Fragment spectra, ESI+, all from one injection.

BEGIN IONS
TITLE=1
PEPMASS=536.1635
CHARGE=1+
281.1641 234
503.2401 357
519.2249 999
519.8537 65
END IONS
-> Best ion formula, uncertain: C26H26F4N3O3S+. This scan alone may not settle the call. Much of the strong signal is not assigned to this ion. Observed at 0.1 min.

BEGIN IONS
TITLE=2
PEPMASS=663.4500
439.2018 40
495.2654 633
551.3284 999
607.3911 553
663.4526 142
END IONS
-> Likely Tris(2,4-di-tert-butylphenyl)phosphate, CC(C)(C)c1ccc(OP(=O)(Oc2ccc(C(C)(C)C)cc2C(C)(C)C)Oc2ccc(C(C)(C)C)cc2C(C)(C)C)c(C(C)(C)C)c1 (C42H63O4P, [M+H]+). Class: Organic phosphoric acids and derivatives. (p = 0.80). Observed at 0.1 min.
Ranked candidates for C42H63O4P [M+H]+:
- Tris(2,4-di-tert-butylphenyl)phosphate, CC(C)(C)c1ccc(OP(=O)(Oc2ccc(C(C)(C)C)cc2C(C)(C)C)Oc2ccc(C(C)(C)C)cc2C(C)(C)C)c(C(C)(C)C)c1 0.80
- tris(3,5-ditert-butylphenyl) phosphate, CC(C)(C)c1cc(OP(=O)(Oc2cc(C(C)(C)C)cc(C(C)(C)C)c2)Oc2cc(C(C)(C)C)cc(C(C)(C)C)c2)cc(C(C)(C)C)c1 0.04
- not listed 0.16
Annotated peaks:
- 663.4526 = precursor
- 607.3911 = C38H56O4P+ (C4H8 lost)
- 551.3284 = C34H48O4P+
- 495.2654 = C30H40O4P+

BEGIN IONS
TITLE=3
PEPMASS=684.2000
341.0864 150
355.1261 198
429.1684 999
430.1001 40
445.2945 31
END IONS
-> Reads as siloxane background ion. This scan alone may not settle the call. (p = 0.93). Observed at 0.2 min.

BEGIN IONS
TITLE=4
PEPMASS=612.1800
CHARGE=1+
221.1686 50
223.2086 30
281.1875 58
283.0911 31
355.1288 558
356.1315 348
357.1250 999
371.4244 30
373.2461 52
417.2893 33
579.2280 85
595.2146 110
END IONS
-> Reads as siloxane background ion. This scan alone may not settle the call. (p = 0.93). Observed at 0.2 min.

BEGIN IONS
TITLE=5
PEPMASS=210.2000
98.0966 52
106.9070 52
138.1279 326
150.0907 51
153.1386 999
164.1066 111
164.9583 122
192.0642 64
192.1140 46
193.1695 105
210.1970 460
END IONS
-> Unassigned. Observed at 0.2 min.

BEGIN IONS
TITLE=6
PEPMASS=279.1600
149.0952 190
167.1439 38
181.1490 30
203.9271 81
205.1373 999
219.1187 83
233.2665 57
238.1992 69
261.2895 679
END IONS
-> The ion is C16H23O4+. This scan alone may not settle the call. Much of the strong signal is not assigned to this ion. Observed at 0.3 min.

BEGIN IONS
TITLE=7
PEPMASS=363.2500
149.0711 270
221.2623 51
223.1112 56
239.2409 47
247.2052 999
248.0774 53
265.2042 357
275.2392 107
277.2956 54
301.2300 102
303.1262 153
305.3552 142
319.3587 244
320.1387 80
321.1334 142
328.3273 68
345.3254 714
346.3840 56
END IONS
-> Best ion formula, uncertain: C20H36NaO4+. This scan alone may not settle the call. Much of the strong signal is not assigned to this ion. Observed at 0.4 min.

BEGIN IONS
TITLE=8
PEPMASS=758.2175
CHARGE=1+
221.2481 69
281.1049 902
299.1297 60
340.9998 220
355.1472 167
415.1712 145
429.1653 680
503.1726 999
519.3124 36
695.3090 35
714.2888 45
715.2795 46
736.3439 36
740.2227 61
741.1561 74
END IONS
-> Reads as siloxane background ion. This scan alone may not settle the call. (p = 0.93). Observed at 0.5 min.

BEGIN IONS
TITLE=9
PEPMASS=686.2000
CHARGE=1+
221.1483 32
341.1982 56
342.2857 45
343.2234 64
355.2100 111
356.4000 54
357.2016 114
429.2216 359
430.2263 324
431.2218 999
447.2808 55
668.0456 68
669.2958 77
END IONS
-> Reads as siloxane background ion. This scan alone may not settle the call. (p = 0.93). Observed at 0.6 min.

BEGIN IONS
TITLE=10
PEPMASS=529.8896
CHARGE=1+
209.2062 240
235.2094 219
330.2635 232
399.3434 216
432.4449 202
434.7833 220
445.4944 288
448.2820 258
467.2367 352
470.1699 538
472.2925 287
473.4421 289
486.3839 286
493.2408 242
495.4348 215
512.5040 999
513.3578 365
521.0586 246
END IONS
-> Reads as inorganic or metal-containing ion. This scan alone may not settle the call. (p = 0.78). Observed at 0.7 min.

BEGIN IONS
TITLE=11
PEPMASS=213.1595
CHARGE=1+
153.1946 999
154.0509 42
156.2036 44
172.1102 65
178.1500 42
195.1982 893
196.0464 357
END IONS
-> The ion is C11H21N2O2+. This scan alone may not settle the call. Much of the strong signal is not assigned to this ion. Observed at 0.7 min.

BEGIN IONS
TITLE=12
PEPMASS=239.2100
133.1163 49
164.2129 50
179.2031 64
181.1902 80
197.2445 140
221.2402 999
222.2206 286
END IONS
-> The ion is C14H27N2O+. This scan alone may not settle the call. Much of the strong signal is not assigned to this ion. Observed at 0.8 min.

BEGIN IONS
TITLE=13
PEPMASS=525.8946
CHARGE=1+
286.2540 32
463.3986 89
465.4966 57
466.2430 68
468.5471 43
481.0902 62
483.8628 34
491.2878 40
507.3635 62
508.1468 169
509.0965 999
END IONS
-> Reads as inorganic or metal-containing ion. This scan alone may not settle the call. (p = 0.78). Observed at 0.9 min.

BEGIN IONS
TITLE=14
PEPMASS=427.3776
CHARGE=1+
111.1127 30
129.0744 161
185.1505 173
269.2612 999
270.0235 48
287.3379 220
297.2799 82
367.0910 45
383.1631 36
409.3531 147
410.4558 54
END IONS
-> Best ion formula, uncertain: C26H51O4+. This scan alone may not settle the call. Much of the strong signal is not assigned to this ion. Observed at 0.9 min.

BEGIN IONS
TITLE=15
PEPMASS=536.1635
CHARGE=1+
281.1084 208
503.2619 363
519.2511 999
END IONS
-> Reads as siloxane background ion. This scan alone may not settle the call. (p = 0.93). Observed at 1.1 min.

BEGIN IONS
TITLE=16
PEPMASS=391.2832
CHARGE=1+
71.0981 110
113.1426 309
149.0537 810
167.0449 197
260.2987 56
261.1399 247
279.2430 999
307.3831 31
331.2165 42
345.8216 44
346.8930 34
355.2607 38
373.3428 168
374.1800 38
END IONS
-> Best ion formula, uncertain: C24H39O4+. This scan alone may not settle the call. Much of the strong signal is not assigned to this ion. Observed at 1.2 min.

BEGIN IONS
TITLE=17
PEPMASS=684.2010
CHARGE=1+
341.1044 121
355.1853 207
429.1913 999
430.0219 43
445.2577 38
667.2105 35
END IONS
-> Reads as siloxane background ion. This scan alone may not settle the call. (p = 0.93). Observed at 1.2 min.

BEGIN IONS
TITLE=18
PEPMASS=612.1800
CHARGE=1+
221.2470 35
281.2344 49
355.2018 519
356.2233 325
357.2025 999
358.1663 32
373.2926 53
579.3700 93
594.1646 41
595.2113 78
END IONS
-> Reads as siloxane background ion. This scan alone may not settle the call. (p = 0.93). Observed at 1.2 min.

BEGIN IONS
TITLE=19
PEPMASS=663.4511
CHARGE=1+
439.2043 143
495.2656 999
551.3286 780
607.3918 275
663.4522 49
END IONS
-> Likely Tris(2,4-di-tert-butylphenyl)phosphate, CC(C)(C)c1ccc(OP(=O)(Oc2ccc(C(C)(C)C)cc2C(C)(C)C)Oc2ccc(C(C)(C)C)cc2C(C)(C)C)c(C(C)(C)C)c1 (C42H63O4P, [M+H]+). Class: Organic phosphoric acids and derivatives. (p = 0.80). Observed at 1.2 min.
Ranked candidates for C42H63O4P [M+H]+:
- Tris(2,4-di-tert-butylphenyl)phosphate, CC(C)(C)c1ccc(OP(=O)(Oc2ccc(C(C)(C)C)cc2C(C)(C)C)Oc2ccc(C(C)(C)C)cc2C(C)(C)C)c(C(C)(C)C)c1 0.80
- tris(3,5-ditert-butylphenyl) phosphate, CC(C)(C)c1cc(OP(=O)(Oc2cc(C(C)(C)C)cc(C(C)(C)C)c2)Oc2cc(C(C)(C)C)cc(C(C)(C)C)c2)cc(C(C)(C)C)c1 0.04
- not listed 0.16
Annotated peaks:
- 663.4522 = precursor
- 607.3918 = C38H56O4P+ (C4H8 lost)
- 551.3286 = C34H48O4P+
- 495.2656 = C30H40O4P+
- 439.2043 = C26H32O4P+

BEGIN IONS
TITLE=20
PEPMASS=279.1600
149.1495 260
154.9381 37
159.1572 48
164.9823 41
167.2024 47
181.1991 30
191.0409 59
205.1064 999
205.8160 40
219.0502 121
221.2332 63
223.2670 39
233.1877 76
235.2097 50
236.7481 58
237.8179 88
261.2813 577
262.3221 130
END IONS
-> Best ion formula, uncertain: C16H23O4+. This scan alone may not settle the call. Much of the strong signal is not assigned to this ion. Observed at 1.3 min.

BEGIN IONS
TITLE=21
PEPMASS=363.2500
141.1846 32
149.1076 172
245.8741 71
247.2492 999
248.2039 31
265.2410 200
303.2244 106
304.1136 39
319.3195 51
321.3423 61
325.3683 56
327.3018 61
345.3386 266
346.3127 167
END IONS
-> Best ion formula, uncertain: C22H35O4+. This scan alone may not settle the call. Much of the strong signal is not assigned to this ion. Observed at 1.4 min.

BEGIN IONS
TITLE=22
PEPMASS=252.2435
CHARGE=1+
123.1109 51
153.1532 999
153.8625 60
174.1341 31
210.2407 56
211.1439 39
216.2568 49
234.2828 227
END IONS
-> The ion is C15H30N3+. This scan alone may not settle the call. Much of the strong signal is not assigned to this ion. Observed at 1.6 min.

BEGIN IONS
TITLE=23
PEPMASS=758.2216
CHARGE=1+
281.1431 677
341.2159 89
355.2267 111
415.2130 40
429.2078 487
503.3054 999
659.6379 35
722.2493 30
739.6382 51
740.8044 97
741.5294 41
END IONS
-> Reads as siloxane background ion. This scan alone may not settle the call. (p = 0.93). Observed at 1.6 min.

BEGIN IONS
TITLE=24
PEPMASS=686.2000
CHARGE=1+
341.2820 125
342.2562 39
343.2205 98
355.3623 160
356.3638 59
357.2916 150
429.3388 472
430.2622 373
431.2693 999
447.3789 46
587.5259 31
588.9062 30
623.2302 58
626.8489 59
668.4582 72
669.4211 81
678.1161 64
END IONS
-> Reads as siloxane background ion. This scan alone may not settle the call. (p = 0.93). Observed at 1.6 min.

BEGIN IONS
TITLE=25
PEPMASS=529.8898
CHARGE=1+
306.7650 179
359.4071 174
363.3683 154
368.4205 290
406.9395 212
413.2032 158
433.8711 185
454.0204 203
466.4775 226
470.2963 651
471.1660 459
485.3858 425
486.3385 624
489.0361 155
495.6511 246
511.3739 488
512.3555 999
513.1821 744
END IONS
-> Reads as inorganic or metal-containing ion. This scan alone may not settle the call. (p = 0.78). Observed at 1.7 min.

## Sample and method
Source: Homo sapiens
Instrument: LTQ Orbitrap Velos
Run details: treatment: icMERS-CoV infection; material: primary human airway epithelial cells; time: 36 h; method: lipidomics LC-MS/MS positive mode, HSS T3 column, LTQ Orbitrap Velos
Data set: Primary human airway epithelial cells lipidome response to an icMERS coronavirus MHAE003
